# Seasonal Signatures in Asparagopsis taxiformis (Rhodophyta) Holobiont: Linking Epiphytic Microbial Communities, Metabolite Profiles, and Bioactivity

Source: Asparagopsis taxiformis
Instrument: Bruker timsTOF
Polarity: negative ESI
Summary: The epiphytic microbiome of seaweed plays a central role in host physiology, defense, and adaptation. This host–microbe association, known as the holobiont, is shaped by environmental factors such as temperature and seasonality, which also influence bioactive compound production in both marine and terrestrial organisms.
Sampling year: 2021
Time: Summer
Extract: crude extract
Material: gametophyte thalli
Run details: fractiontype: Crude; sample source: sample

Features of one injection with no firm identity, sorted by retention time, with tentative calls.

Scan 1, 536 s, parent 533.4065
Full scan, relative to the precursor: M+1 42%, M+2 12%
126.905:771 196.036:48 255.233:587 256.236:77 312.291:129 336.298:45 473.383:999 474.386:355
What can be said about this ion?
Best ion formula, uncertain: C29H57O8-. This ion alone may not settle the call.

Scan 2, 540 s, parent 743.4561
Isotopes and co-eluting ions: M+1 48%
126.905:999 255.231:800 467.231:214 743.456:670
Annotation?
Best ion formula, uncertain: C39H67O13-. A better scan would help confirm this.

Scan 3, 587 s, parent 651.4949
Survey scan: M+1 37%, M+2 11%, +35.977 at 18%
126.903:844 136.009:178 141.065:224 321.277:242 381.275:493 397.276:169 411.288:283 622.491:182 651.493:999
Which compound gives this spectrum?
Best ion formula, uncertain: C37H67N2O7-.

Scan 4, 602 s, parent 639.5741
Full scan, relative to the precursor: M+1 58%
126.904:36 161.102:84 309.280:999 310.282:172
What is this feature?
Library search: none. Formula candidates: C43H75O3- 0.24.

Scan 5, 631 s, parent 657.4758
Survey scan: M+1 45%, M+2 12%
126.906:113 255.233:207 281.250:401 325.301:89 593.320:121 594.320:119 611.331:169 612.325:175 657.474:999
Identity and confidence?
Best ion formula, uncertain: C40H65O7-. A better scan would help confirm this.

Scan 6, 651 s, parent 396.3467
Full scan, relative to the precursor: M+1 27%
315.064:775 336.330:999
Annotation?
Best ion formula, uncertain: C24H46NO3-. A better scan would help confirm this.

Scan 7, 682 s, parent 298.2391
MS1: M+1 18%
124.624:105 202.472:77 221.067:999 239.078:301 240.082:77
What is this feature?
Best ion formula, uncertain: C17H32NO3-. Much of the strong signal is not assigned to this ion.
